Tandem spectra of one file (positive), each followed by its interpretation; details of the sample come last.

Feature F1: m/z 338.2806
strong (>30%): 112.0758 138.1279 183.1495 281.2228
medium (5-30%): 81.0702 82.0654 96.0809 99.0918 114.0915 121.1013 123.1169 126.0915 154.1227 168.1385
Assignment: Likely formula C19H35N3O2 ([M+H]+, ion C19H36N3O2+). (p = 0.85). Elutes at 2.8 min.

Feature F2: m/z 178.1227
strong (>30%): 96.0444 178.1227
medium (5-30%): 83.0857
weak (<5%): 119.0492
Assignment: Fragments: 96.0444 C5H6NO+, 83.0857 C6H11+. Likely formula C11H15NO ([M+H]+, ion C11H16NO+). (p = 0.75). Elutes at 3.1 min.

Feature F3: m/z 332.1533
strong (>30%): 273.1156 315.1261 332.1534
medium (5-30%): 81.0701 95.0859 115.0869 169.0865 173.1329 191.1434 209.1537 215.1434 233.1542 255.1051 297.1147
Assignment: Formula candidates: C15H26NO5S+ 0.31. Precursor loses NH3 to 315.1261. Fragments with one fitting formula: 173.1329 C13H17+, 115.0869 C5H11N2O+, 95.0859 C7H11+, 81.0701 C6H9+. Elutes at 2.7 min.

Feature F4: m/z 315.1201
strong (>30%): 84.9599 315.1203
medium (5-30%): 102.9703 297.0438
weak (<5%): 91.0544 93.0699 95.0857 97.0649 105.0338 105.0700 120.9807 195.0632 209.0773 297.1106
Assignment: Ion formula probably C16H20NaO5+. This ion alone may not settle the call. Elutes at 3.0 min.

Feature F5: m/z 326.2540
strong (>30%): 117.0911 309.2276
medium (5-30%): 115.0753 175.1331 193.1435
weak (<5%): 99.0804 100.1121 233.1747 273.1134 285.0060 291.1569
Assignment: Tentatively PPG (5), CC(O)COC(C)COC(C)COC(C)COC(C)CO or a related isomer (C15H32O6, [M+NH4]+). (p = 0.56). Elutes at 2.8 min.
Chance of each structure for C15H32O6 [M+NH4]+: PPG (5), CC(O)COC(C)COC(C)COC(C)COC(C)CO: 33%; OCCCOCCCOCCCOCCCOCCCO: 22%; CC(O)COCC(C)OCC(C)OCC(C)OCC(C)O (in silico): 6%; CC(O)COC(C)COCC(C)OCC(C)OCC(C)O: 4%; CC(O)COCC(C)OC(C)COCC(C)OC(C)CO: 3%; other: 32%

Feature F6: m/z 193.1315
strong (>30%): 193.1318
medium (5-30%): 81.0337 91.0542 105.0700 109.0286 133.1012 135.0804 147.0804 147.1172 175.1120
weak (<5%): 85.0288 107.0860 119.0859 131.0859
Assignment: Ion formula probably C9H18N2NaO+. This ion alone may not settle the call. Elutes at 2.8 min.

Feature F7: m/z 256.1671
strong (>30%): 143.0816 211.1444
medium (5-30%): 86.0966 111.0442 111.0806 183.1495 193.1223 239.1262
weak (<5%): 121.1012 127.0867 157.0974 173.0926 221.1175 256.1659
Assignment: Likely formula C12H21N3O3 ([M+H]+, ion C12H22N3O3+). Likely class: Carboxylic acids and derivatives. (p = 0.86). Elutes at 3.0 min.

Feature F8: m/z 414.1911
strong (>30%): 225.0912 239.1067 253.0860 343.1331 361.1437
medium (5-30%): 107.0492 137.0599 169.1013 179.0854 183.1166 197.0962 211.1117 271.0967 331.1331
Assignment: Tentatively OCc1cc(CO)c(O)c(Cc2cc(Cc3cccc(CO)c3O)ccc2O)c1 or a related isomer (C23H24O6, [M+NH4]+). Likely class: Benzene and substituted derivatives. (p = 0.51). Elutes at 3.1 min.

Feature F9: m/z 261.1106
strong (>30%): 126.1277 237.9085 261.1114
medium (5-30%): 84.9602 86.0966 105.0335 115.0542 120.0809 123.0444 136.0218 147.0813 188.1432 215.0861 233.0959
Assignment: Fragments with one fitting formula: 126.1277 C8H16N+, 123.0444 C7H7O2+, 120.0809 C8H10N+, 115.0542 C9H7+, 86.0966 C5H12N+. Elutes at 3.1 min.

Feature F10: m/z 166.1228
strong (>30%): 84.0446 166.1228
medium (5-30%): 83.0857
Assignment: The ion is C10H16NO+. (p = 0.98). Elutes at 2.9 min.

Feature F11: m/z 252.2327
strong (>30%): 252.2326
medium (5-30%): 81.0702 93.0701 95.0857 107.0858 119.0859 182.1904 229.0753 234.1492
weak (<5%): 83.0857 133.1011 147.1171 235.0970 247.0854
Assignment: Ion formula probably C16H30NO+. (p = 0.59). Elutes at 3.0 min.

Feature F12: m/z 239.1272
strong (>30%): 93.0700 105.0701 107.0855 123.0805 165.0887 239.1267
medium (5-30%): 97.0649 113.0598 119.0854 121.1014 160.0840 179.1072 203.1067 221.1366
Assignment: Peaks explained: 203.1067 C13H15O2+, 123.0805 C8H11O+, 113.0598 C6H9O2+, 107.0855 C8H11+, 105.0701 C8H9+, 93.0700 C7H9+. Likely formula C13H18O4 ([M+H]+, ion C13H19O4+). (p = 0.83). Elutes at 2.8 min.

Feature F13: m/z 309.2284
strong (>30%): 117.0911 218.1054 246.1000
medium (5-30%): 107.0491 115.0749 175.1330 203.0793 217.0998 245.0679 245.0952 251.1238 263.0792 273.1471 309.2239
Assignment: Likely formula C15H32O6 ([M+H]+, ion C15H33O6+). Elutes at 2.8 min.

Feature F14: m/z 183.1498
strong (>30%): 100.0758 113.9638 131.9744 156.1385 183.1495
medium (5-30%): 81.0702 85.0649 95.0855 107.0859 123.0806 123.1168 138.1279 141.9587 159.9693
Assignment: Likely formula C10H18N2O ([M+H]+, ion C10H19N2O+). (p = 0.79). Elutes at 2.9 min.

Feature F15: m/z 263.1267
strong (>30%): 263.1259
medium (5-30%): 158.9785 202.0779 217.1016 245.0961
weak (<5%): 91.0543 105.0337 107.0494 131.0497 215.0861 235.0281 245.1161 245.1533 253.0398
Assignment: Fragments with one fitting formula: 107.0494 C7H7O+, 91.0543 C7H7+. Elutes at 2.8 min.

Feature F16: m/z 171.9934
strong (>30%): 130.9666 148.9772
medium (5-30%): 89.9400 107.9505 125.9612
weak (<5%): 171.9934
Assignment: Reads as inorganic or metal-containing ion. (p = 0.80). Elutes at 3.1 min.

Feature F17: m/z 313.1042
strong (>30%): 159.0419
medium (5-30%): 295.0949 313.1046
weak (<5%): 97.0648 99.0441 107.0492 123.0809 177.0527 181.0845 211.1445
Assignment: Formula candidates: C16H18NaO5+ 0.62. Top candidate: [M+Na]+ of C16H18O5. If C16H18NaO5+: assigned ions: 295.0949 C16H16NaO4+, 159.0419 C8H8NaO2+. Precursor loses H2O to 295.0949. Elutes at 2.8 min.

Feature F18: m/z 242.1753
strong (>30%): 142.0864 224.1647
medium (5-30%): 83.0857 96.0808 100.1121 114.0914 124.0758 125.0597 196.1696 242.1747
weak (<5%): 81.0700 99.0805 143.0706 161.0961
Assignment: Fragments: 224.1647 C13H22NO2+, 142.0864 C7H12NO2+. Tentatively 7-(cyclohexylamino)-7-oxoheptanoic acid, O=C(O)CCCCCC(=O)NC1CCCCC1 (C13H23NO3, [M+H]+). Likely class: Fatty Acyls. (p = 0.59). Elutes at 3.1 min.
Chance of each structure for C13H23NO3 [M+H]+: 7-(cyclohexylamino)-7-oxoheptanoic acid, O=C(O)CCCCCC(=O)NC1CCCCC1: 59%; other: 41%

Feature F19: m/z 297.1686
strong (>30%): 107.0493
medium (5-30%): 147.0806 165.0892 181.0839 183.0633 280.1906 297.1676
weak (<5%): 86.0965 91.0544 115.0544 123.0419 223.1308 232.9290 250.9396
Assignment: Ion formula probably C16H25O5+. This ion alone may not settle the call. (p = 0.75). Elutes at 3.1 min.

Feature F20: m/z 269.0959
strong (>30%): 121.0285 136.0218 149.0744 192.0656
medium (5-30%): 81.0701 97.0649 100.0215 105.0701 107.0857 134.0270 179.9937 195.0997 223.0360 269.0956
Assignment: Likely formula C12H16N2O3S ([M+H]+, ion C12H17N2O3S+). (p = 0.83). Elutes at 2.8 min.

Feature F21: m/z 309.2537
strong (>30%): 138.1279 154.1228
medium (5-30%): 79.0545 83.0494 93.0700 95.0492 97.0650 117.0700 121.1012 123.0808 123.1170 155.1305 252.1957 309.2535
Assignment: Main product ions: 154.1228 C9H16NO+, 138.1279 C9H16N+. Likely formula C18H32N2O2 ([M+H]+, ion C18H33N2O2+). (p = 0.81). Elutes at 3.1 min.

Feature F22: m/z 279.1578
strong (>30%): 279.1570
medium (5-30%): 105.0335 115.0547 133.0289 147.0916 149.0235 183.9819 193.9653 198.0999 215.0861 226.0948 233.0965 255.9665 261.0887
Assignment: Ion formula probably C14H24NaO4+. This scan alone may not settle the call. Elutes at 2.7 min.

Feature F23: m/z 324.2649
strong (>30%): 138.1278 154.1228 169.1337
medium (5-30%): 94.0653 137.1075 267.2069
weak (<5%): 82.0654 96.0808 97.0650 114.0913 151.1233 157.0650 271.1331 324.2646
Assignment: Assigned ions: 169.1337 C9H17N2O+, 154.1228 C9H16NO+. Ion formula probably C18H34N3O2+. (p = 0.62). Elutes at 2.9 min.

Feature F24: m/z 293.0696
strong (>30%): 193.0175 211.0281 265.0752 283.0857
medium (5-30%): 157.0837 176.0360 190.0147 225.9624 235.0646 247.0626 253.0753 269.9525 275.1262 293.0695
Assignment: Reads as metal adduct ion. (p = 0.66). Elutes at 2.9 min.

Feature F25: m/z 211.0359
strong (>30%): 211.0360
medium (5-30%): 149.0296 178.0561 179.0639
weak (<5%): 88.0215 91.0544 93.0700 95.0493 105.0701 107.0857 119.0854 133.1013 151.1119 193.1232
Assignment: Ion formula probably C9H11N2S2+. (p = 0.84). Elutes at 2.8 min.

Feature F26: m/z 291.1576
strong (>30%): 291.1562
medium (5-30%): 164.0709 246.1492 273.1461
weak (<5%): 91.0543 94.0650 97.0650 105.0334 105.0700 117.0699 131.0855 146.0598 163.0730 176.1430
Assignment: Ion formula probably C15H24NaO4+. This scan alone may not settle the call. Elutes at 3.0 min.

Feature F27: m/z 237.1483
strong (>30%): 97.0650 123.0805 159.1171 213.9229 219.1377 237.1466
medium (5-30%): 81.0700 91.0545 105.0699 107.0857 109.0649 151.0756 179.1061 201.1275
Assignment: Precursor loses H2O to 219.1377, 2 H2O to 201.1275. Fragments with one fitting formula: 159.1171 C12H15+, 109.0649 C7H9O+, 105.0699 C8H9+, 97.0650 C6H9O+, 91.0545 C7H7+. Elutes at 3.1 min.

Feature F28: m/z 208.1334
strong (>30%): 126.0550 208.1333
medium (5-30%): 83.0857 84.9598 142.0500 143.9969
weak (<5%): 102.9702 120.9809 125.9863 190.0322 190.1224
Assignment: Ion formula probably C12H18NO2+. (p = 0.68). Elutes at 3.1 min.

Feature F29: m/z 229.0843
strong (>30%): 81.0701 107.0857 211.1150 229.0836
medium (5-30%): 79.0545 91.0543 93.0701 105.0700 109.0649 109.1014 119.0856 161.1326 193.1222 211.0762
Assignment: Likely formula C12H14O3 ([M+Na]+, ion C12H14NaO3+). This ion alone may not settle the call. (p = 0.71). Elutes at 2.8 min.

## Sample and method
Sample origin: Marinobacter
MS platform: Q Exactive
Preparation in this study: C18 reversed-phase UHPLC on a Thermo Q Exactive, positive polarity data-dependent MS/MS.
Dataset: Bacterial inhibitory zone exp 20190118
Keywords: bacteria
